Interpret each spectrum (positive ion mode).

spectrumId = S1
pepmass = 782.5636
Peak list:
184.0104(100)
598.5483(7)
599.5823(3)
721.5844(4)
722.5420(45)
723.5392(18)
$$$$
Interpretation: Ion formula probably C44H81NO8P+. A better scan would help confirm this. RT = 51.1 min

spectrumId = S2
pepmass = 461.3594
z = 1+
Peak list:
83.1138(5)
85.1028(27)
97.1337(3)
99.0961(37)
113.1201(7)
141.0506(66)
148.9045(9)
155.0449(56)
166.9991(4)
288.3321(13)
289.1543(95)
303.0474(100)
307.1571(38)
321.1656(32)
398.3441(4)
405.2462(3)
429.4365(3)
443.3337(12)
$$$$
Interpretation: Composition C29H49O4+; not identified further. A better scan would help confirm this. Much of the strong signal is not assigned to this ion. RT = 51.7 min

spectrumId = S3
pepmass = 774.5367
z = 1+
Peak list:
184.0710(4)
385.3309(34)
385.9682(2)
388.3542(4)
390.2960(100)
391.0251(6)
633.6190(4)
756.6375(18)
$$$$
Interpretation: Composition C45H77NO7P+; not identified further. A better scan would help confirm this. RT = 51.8 min

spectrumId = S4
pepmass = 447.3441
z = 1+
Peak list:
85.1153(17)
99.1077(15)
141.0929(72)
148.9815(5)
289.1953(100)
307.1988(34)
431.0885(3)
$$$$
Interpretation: Ion formula probably C28H47O4+. Much of the strong signal is not assigned to this ion. RT = 51.9 min

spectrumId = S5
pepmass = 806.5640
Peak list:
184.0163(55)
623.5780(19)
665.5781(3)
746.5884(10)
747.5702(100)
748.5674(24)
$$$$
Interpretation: Ion formula probably C46H81NO8P+. A better scan would help confirm this. RT = 51.9 min

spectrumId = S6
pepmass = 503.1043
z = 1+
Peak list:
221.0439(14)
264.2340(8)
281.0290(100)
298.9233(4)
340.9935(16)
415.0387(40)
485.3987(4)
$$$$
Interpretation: Likely siloxane background ion. A better scan would help confirm this. RT = 52.1 min

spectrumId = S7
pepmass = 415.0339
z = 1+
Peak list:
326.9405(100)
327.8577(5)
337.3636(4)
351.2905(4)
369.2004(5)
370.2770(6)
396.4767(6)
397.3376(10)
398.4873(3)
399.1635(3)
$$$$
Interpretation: Likely inorganic or metal-containing ion. A better scan would help confirm this. RT = 52.1 min

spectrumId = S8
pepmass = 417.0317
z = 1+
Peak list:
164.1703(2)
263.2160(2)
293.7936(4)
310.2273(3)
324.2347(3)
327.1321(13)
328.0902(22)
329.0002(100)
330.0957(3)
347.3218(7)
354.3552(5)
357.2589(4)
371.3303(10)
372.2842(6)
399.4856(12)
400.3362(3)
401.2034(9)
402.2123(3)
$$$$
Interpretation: Likely inorganic or metal-containing ion. A better scan would help confirm this. RT = 52.3 min

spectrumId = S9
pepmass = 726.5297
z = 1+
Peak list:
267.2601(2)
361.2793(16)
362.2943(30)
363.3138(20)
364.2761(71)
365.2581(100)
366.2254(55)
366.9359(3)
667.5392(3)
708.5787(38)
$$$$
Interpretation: Ion formula probably C41H75NO7P+. What was isolated is the M+2 isotope of that ion. RT = 52.4 min

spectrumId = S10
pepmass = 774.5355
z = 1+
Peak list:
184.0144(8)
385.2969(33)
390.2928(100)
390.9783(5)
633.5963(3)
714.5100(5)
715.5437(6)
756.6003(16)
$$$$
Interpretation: Composition C45H77NO7P+; not identified further. A better scan would help confirm this. RT = 52.8 min

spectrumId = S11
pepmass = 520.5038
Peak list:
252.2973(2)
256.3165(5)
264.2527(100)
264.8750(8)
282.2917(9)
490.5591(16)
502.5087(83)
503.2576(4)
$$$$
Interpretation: Composition C34H66NO2+; not identified further. A better scan would help confirm this. Much of the strong signal is not assigned to this ion. RT = 53.0 min

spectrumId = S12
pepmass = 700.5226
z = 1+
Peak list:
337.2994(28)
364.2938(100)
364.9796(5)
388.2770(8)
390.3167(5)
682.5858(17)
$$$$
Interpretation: Composition C39H75NO7P+; not identified further. A better scan would help confirm this. RT = 53.1 min

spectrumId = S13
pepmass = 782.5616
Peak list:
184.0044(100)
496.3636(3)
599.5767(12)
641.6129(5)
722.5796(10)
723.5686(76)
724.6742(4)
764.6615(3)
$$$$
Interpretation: Ion formula probably C44H81NO8P+. A better scan would help confirm this. RT = 53.2 min

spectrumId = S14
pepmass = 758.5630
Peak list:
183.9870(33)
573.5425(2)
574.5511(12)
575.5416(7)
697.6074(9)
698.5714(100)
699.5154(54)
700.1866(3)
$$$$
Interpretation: Ion formula probably C42H81NO8P+. RT = 53.4 min

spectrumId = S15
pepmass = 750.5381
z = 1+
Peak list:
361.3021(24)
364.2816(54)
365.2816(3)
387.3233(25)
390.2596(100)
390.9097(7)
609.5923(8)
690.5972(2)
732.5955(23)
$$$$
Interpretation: Composition C43H77NO7P+; not identified further. A better scan would help confirm this. RT = 53.7 min

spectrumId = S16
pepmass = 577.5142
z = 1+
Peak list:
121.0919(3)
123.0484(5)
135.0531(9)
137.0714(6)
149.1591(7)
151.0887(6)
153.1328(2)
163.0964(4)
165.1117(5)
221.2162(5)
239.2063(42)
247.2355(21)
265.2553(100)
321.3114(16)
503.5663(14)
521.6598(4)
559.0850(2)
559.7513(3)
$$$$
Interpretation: Composition C37H69O4+; not identified further. A better scan would help confirm this. RT = 53.8 min

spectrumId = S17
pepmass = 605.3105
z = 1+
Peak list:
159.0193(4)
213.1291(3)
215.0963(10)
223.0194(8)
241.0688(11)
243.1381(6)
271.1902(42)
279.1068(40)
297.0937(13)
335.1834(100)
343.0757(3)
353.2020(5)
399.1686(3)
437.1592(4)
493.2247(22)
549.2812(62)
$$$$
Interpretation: Composition C33H51O6P2+; not identified further. A better scan would help confirm this. RT = 53.9 min

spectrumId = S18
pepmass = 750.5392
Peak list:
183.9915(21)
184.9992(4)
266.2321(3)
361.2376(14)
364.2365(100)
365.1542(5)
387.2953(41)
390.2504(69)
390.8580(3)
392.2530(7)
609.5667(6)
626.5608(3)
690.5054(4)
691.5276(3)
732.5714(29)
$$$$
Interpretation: Ion formula probably C43H77NO7P+. RT = 54.8 min.
Assigned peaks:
- 361.2376 = C25H31NO+•
- 184.9992 = C7H6O4P+
- 183.9915 = C7H5O4P+•

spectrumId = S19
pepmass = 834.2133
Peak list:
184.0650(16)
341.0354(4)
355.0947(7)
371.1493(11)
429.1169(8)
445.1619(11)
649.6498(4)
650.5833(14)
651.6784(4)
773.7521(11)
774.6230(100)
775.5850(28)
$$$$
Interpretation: Likely siloxane background ion. A better scan would help confirm this. RT = 55.0 min

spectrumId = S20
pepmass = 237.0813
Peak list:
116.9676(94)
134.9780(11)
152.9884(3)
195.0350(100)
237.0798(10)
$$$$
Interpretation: Reads as calcium adduct ion (CaC8H21O3S+). RT = 55.0 min

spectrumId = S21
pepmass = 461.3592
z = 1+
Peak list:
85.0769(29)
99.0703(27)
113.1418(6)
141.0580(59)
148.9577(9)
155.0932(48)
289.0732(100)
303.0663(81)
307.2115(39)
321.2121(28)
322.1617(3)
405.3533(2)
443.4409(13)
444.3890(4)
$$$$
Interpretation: Ion formula probably C29H49O4+. A better scan would help confirm this. Much of the strong signal is not assigned to this ion. RT = 55.0 min

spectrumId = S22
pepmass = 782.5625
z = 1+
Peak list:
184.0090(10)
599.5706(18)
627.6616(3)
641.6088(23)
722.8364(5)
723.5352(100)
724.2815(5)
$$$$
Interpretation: Composition C42H82NNaO8P+; not identified further. A better scan would help confirm this. RT = 55.2 min

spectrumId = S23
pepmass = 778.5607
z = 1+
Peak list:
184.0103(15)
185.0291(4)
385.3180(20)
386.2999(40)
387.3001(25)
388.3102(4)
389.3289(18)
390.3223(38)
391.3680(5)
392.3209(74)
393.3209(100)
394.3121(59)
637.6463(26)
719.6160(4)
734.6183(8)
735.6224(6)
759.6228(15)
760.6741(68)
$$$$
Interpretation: Ion formula probably C45H79NO7P+. What was isolated is the M+2 isotope of that ion. RT = 55.3 min

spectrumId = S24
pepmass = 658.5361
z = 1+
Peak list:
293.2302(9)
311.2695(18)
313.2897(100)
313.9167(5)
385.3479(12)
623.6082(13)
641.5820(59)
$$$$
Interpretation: Composition C41H72NO5+; not identified further. A better scan would help confirm this. RT = 55.6 min

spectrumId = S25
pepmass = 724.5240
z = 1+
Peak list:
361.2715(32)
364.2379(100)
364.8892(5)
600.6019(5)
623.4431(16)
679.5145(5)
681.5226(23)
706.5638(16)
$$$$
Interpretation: Ion formula probably C41H75NO7P+. Likely class: Glycerophospholipids. RT = 55.7 min.
Assigned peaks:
- 623.4431 = C39H62NO3P+•
- 361.2715 = C23H37O3+

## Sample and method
Species: Mus musculus
Mass spectrometer: LTQ Orbitrap Velos Pro
Material: lung
Time: 4 days
Method: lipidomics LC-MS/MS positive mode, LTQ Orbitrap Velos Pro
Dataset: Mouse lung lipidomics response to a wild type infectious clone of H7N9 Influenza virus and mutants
Tags: omics, lipidomics, H7N9
